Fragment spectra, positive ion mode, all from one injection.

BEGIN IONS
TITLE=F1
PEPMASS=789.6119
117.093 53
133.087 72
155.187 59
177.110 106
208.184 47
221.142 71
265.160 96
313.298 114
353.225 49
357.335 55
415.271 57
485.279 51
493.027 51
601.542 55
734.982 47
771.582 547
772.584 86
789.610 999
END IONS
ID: Best ion formula, uncertain: C40H86NO13+. What was isolated is the M+1 isotope of that ion. Confidence 0.51. RT 7.8 min.

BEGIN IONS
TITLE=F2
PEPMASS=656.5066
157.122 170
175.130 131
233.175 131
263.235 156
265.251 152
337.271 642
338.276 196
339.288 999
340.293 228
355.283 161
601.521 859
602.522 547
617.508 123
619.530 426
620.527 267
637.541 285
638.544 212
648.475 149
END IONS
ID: Best ion formula, uncertain: C37H70NO8+. The call may need more than this one scan. RT 8.7 min.

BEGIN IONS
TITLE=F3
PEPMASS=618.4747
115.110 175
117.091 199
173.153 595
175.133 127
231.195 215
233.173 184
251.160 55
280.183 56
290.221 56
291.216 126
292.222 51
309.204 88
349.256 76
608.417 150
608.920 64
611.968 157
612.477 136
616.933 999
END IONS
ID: Best ion formula, uncertain: C34H66NO8+. What was isolated is the M+2 isotope of that ion. Confidence 0.57. RT 9.0 min.

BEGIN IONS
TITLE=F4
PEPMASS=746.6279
157.123 400 C9H17O2+
215.165 223
252.267 94 C17H34N+
264.270 156
282.278 183 C18H36NO+
293.202 149
300.290 117 C18H38NO2+
349.259 93
566.550 133 C36H72NO3+
584.561 999 C36H74NO4+
585.563 435
667.488 152
669.460 282
669.967 186
670.466 97
743.562 263
744.059 302
744.552 136
END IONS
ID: Best ion formula, uncertain: C46H84NO6+. Confidence 0.60. RT 9.4 min.

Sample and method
Source: Homo sapiens
Instrument: maXis
Preparation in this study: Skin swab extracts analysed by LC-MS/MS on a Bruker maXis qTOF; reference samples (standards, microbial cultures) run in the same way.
Material: skin swab
Study: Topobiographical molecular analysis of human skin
